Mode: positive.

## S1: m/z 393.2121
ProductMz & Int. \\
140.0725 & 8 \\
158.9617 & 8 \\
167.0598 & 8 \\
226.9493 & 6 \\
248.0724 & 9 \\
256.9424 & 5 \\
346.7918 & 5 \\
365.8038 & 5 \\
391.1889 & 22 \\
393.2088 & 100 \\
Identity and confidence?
Best ion formula, uncertain: C16H34NaO9+. Another ion of the same compound would help confirm this. Retention 745 s.

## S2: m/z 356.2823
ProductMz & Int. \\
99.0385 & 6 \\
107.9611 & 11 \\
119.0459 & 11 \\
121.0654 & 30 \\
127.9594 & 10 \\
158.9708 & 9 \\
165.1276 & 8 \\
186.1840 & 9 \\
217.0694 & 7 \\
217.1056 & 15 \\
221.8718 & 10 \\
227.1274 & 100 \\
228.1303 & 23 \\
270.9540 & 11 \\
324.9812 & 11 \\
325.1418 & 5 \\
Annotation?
[M+NH4]+ of C20H34O4, probably CC(C)(C)CC(C)(C)c1ccc(OCCOCCOCCO)cc1. This scan alone may not settle the call. Retention 732 s.
Chance of each structure for C20H34O4 [M+NH4]+: CC(C)(C)CC(C)(C)c1ccc(OCCOCCOCCO)cc1, p=71% | other, p=29%
Peaks: 165.1276: C11H17O+ | 186.1840: C11H24NO+ | 227.1274: C12H19O4+ (*c1ccc(OCCOCCOCCO)cc1)

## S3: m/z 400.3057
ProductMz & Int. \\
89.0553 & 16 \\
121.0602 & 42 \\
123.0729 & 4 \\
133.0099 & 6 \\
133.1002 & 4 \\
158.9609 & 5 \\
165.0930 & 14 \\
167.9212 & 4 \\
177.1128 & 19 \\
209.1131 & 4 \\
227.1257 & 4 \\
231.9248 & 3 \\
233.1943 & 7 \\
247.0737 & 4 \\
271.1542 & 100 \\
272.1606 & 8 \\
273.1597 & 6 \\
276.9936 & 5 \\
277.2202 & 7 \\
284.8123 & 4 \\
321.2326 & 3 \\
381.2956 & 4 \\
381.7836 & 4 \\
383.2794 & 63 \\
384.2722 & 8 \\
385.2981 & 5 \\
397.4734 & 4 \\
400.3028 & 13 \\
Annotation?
Ion formula C22H42NO5+; adduct and structure open. This scan alone may not settle the call. Retention 754 s.
Peaks: 133.1002: C10H13+ | 271.1542: C14H23O5+ | 383.2794: C22H39O5+ (loss of NH3) | 384.2722: C21H38NO5+ (loss of CH4) | 400.3028: C22H42NO5+ (precursor)

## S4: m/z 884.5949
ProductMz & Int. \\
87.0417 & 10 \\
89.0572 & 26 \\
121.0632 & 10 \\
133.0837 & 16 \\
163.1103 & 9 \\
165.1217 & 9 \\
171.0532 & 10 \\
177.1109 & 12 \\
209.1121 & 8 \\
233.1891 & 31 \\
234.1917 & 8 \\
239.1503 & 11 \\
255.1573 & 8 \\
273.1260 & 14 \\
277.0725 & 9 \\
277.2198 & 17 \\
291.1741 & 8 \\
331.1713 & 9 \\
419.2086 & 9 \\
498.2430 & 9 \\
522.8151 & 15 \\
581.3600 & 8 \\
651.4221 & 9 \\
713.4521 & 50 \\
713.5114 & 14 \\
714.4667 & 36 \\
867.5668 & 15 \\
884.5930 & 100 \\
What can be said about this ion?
Precursor loses NH3 to 867.5668. Fragments with one fitting formula: 165.1217 C6H17N2O3+. Retention 750 s.

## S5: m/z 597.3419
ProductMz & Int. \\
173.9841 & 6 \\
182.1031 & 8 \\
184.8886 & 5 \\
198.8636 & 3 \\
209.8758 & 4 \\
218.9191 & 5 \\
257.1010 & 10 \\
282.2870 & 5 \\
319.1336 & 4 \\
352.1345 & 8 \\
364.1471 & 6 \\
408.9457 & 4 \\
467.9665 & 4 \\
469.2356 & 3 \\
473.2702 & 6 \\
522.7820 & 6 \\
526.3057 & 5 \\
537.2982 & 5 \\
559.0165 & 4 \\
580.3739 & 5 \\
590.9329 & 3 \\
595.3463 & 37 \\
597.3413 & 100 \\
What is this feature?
Ion formula C30H54KO9+; adduct and structure open. Another ion of the same compound would help confirm this. Retention 734 s.

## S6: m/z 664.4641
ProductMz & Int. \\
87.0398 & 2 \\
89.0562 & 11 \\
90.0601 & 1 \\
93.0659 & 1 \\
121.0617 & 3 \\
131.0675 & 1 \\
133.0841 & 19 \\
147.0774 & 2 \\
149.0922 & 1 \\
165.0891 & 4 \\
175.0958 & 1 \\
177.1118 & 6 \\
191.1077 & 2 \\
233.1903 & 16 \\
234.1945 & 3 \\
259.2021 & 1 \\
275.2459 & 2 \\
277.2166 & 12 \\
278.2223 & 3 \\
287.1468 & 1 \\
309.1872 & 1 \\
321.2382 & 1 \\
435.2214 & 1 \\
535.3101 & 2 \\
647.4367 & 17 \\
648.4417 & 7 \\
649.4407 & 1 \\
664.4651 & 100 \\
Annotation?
[M+NH4]+ of C34H62O11; best candidate, uncertain: Oxtoxynol-10, CC(C)(C)CC(C)(C)c1ccc(OCCOCCOCCOCCOCCOCCOCCOCCOCCOCCO)cc1. Retention 746 s.
Chance of each structure for C34H62O11 [M+NH4]+: Oxtoxynol-10, CC(C)(C)CC(C)(C)c1ccc(OCCOCCOCCOCCOCCOCCOCCOCCOCCOCCO)cc1, p=59% | CCCCCCCCc1ccc(OCCOCCOCCOCCOCCOCCOCCOCCOCCOCCO)cc1, p=10% | CCCCCC(C)(C)c1ccc(OCCOCCOCCOCCOCCOCCOCCOCCOCCOCCO)cc1, p=4% | other, p=27%
Peaks: 165.0891: C10H13O2+ | 175.0958: C8H15O4+ | 177.1118: C8H17O4+ | 191.1077: C12H15O2+ | 259.2021: C18H27O+ | 277.2166: C18H29O2+ | 287.1468: C14H23O6+ | 309.1872: C14H29O7+ | 321.2382: C20H33O3+ | 435.2214: C20H35O10+ | 535.3101: C26H47O11+ | 647.4367: C34H63O11+ (loss of NH3) | 664.4651: C34H66NO11+ (precursor)

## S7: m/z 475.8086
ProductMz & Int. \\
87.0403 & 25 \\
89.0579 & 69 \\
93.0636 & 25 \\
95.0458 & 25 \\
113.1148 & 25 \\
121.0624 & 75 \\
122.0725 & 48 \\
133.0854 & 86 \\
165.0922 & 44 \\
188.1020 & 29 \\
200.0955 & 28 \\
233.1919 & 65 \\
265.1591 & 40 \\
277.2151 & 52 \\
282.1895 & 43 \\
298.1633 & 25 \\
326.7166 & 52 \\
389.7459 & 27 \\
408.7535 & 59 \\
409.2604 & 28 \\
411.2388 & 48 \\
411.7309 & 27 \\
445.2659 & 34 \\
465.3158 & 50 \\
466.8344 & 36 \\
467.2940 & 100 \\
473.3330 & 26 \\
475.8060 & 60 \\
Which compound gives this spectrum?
Fragments with one fitting formula: 89.0579 C4H9O2+. Possible markers: 89.0579 (polyethylene glycol unit). Retention 743 s.

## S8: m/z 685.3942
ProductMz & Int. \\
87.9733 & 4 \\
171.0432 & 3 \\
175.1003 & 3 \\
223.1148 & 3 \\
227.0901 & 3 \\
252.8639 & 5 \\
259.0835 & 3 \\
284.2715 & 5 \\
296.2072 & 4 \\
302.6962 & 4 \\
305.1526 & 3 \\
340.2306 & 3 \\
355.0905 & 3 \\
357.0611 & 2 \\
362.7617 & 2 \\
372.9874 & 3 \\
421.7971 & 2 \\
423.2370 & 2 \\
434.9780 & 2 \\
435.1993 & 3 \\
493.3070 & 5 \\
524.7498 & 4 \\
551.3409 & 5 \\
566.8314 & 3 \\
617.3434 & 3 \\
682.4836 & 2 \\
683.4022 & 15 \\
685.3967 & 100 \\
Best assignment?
Best ion formula, uncertain: C34H62KO11+. Another ion of the same compound would help confirm this. Retention 747 s.

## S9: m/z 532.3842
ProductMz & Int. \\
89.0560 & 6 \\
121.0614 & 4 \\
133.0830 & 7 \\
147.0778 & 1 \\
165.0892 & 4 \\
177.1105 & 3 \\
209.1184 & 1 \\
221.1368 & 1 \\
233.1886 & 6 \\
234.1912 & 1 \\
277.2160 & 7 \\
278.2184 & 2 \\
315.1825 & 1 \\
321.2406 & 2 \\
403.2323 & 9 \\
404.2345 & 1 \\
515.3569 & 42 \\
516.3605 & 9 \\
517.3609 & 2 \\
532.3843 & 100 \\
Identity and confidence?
[M+NH4]+ of C28H50O8, probably CC(C)(C)CC(C)(C)c1ccc(OCCOCCOCCOCCOCCOCCOCCO)cc1. Retention 754 s.
Chance of each structure for C28H50O8 [M+NH4]+: CC(C)(C)CC(C)(C)c1ccc(OCCOCCOCCOCCOCCOCCOCCO)cc1, p=76% | CCCCCC(C)(C)c1ccc(OCCOCCOCCOCCOCCOCCOCCO)cc1, p=4% | other, p=20%
Peaks: 165.0892: C10H13O2+ | 277.2160: C18H29O2+ (*CCOCCOc1ccc(C(C)(C)CC(C)(C)C)cc1) | 403.2323: C20H35O8+ (*c1ccc(OCCOCCOCCOCCOCCOCCOCCO)cc1) | 515.3569: C28H51O8+ (loss of NH3) | 532.3843: C28H54NO8+ (precursor)

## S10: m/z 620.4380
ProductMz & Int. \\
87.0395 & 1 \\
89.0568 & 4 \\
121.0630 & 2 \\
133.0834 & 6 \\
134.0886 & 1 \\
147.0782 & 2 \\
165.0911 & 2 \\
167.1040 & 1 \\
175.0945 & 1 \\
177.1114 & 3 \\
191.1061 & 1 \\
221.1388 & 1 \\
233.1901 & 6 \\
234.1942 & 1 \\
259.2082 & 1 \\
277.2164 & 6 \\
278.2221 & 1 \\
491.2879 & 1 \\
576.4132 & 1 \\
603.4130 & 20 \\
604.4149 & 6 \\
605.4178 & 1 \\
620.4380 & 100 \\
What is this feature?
[M+NH4]+ of C32H58O10; best candidate, uncertain: Igepal CA, CC(C)(C)CC(C)(C)c1ccc(OCCOCCOCCOCCOCCOCCOCCOCCOCCO)cc1. Retention 739 s.
Chance of each structure for C32H58O10 [M+NH4]+: Igepal CA, CC(C)(C)CC(C)(C)c1ccc(OCCOCCOCCOCCOCCOCCOCCOCCOCCO)cc1, p=60% | CCCCCCCCc1ccc(OCCOCCOCCOCCOCCOCCOCCOCCOCCO)cc1, p=13% | other, p=27%
Peaks: 165.0911: C10H13O2+ | 177.1114: C8H17O4+ | 277.2164: C18H29O2+ | 491.2879: C24H43O10+ | 603.4130: C32H59O10+ (loss of NH3) | 620.4380: C32H62NO10+ (precursor)

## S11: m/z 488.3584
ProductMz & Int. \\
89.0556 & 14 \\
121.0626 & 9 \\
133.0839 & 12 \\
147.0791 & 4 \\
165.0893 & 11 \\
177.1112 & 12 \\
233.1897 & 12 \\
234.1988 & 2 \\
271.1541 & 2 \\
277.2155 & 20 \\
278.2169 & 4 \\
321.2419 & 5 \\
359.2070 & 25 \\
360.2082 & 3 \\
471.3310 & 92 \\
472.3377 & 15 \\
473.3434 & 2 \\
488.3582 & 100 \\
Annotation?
[M+NH4]+ of C26H46O7, probably CC(C)(C)CC(C)(C)c1ccc(OCCOCCOCCOCCOCCOCCO)cc1. Likely class: Benzene and substituted derivatives. Retention 754 s.
Chance of each structure for C26H46O7 [M+NH4]+: CC(C)(C)CC(C)(C)c1ccc(OCCOCCOCCOCCOCCOCCO)cc1, p=76% | other, p=24%
Peaks: 147.0791: C10H11O+ | 165.0893: C10H13O2+ | 359.2070: C18H31O7+ (*c1ccc(OCCOCCOCCOCCOCCOCCO)cc1) | 471.3310: C26H47O7+ (loss of NH3) | 488.3582: C26H50NO7+ (precursor)

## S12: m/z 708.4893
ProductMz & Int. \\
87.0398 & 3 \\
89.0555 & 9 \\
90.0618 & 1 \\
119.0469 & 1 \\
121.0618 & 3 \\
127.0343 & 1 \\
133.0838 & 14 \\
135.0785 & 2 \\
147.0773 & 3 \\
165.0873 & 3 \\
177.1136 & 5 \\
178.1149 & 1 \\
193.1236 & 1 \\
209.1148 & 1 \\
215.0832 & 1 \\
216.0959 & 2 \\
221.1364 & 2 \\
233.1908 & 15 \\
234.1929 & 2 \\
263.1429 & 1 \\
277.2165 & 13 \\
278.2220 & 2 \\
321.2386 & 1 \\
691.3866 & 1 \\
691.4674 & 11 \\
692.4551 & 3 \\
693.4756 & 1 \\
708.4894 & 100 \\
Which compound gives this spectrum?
Ion formula C36H70NO12+; adduct and structure open. This scan alone may not settle the call. Retention 747 s.

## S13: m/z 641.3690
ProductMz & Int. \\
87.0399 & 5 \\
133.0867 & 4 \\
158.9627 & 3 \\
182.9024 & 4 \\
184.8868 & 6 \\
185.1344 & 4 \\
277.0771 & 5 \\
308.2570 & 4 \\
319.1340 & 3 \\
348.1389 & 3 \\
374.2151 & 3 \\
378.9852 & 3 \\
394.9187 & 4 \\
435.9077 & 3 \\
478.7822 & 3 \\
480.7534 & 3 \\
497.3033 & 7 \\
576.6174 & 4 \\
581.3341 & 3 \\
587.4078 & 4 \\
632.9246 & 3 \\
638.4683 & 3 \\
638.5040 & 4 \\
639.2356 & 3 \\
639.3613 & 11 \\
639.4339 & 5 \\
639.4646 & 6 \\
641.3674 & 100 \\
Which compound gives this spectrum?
Ion formula C32H58KO10+; adduct and structure open. Another ion of the same compound would help confirm this. Retention 738 s.

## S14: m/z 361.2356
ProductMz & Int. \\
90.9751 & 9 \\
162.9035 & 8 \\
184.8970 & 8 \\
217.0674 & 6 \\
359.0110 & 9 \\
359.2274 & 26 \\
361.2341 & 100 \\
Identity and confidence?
Best ion formula, uncertain: C20H34NaO4+. This scan alone may not settle the call. Retention 742 s.

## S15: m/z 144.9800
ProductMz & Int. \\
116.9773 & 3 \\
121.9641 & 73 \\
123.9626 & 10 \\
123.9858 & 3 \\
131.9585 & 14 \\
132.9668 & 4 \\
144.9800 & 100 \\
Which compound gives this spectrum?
Likely inorganic or metal-containing ion. This scan alone may not settle the call. Retention 735 s.

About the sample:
Organism or sample type: Citrus sinensis
Mass spectrometer: maXis 4G
Sample metadata: material: leaf; extract: ethanol (100%)
Study: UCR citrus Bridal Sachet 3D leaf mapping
